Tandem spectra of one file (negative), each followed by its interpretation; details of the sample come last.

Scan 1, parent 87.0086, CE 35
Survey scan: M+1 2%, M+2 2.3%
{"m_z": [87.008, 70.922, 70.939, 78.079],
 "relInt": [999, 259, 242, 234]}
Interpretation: Best ion formula, uncertain: C3H3O3-. Another ion of the same compound would help confirm this. Observed at 0.2 min.

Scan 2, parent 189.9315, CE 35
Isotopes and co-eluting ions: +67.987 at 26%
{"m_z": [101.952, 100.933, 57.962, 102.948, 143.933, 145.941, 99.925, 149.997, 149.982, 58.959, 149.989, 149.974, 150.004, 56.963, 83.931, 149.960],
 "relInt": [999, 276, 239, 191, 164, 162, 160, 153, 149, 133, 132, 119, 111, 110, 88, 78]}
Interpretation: Reads as inorganic or metal-containing ion. Confidence 0.80. Observed at 0.2 min.

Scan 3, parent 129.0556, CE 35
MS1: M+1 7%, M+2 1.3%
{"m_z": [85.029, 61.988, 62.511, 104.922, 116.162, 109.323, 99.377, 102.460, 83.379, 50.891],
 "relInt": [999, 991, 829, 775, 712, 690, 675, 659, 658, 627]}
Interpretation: Best ion formula, uncertain: C6H9O3-. Much of the strong signal is not assigned to this ion. Observed at 0.2 min.

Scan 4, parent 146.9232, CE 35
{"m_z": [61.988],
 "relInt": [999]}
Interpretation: Reads as inorganic or metal-containing ion. This scan alone may not settle the call. Confidence 0.77. The spectrum may be mixed. Observed at 0.2 min.

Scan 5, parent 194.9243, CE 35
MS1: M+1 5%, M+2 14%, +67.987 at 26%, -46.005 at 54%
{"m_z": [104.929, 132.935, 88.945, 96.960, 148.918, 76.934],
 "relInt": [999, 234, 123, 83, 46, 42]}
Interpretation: Reads as inorganic or metal-containing ion. Confidence 0.80. Observed at 0.3 min.

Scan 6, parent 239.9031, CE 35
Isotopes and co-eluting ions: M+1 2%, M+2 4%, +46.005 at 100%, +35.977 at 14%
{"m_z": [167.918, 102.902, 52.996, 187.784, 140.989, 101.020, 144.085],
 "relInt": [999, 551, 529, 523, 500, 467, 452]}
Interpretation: Reads as inorganic or metal-containing ion. This scan alone may not settle the call. Confidence 0.78. Observed at 0.3 min.

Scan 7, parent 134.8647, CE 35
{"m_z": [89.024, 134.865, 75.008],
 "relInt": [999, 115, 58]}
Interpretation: No formula scored well. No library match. The spectrum may be mixed. Observed at 0.3 min.

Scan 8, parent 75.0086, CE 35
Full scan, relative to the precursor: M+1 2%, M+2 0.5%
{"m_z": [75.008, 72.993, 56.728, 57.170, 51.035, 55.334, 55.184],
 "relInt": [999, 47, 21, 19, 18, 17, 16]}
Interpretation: Ion formula C2H3O3-; adduct and structure open. This scan alone may not settle the call. Observed at 0.3 min.

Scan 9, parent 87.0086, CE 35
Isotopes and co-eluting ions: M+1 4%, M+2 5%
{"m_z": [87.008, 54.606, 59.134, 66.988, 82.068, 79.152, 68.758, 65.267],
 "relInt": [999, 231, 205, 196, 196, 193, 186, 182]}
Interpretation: Best ion formula, uncertain: C3H3O3-. Another ion of the same compound would help confirm this. Much of the strong signal is not assigned to this ion. Observed at 0.3 min.

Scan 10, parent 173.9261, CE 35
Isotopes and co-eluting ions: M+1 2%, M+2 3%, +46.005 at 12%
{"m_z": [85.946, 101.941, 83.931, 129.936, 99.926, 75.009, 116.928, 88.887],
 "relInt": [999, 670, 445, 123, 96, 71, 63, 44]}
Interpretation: Reads as inorganic or metal-containing ion. Confidence 0.80. Observed at 0.3 min.

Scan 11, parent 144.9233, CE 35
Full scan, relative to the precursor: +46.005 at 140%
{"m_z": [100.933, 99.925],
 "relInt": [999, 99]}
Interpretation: Reads as inorganic or metal-containing ion. Confidence 0.80. Observed at 0.3 min.

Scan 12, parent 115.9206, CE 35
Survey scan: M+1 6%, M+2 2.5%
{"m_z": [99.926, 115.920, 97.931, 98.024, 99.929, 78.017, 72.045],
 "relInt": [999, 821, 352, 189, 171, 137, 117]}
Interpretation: No formula scored well. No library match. Observed at 0.3 min.

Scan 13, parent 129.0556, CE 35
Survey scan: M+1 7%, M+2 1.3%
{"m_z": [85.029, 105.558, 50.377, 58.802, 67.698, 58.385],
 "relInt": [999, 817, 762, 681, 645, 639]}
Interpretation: Ion formula C6H9O3-; adduct and structure open. This scan alone may not settle the call. Much of the strong signal is not assigned to this ion. Observed at 0.3 min.

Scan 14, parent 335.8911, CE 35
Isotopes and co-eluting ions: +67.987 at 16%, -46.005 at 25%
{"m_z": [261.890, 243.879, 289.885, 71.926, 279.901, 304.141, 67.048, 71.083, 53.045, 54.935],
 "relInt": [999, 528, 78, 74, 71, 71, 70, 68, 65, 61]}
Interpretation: Reads as inorganic or metal-containing ion. Confidence 0.80. Observed at 0.3 min.

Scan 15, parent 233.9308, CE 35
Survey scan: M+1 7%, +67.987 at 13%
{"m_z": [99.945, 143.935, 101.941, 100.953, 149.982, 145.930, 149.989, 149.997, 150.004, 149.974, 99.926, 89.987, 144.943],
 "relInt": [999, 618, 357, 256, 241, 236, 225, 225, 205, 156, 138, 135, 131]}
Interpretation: Reads as inorganic or metal-containing ion. Confidence 0.80. Observed at 0.3 min.

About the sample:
Organism or sample type: Homo sapiens
Mass spectrometer: Thermo Fusion Tribrid Orbitrap
This injection: clinical group: ulcerative colitis; treatment: before FMT-AID; material: colon biopsy; factor: Pre-FMT; chromatography: Reversed phase; ACQUITY UPLC CSH C18 (100 x 1 mm, 1.7 um); sample source: Biopsy
Data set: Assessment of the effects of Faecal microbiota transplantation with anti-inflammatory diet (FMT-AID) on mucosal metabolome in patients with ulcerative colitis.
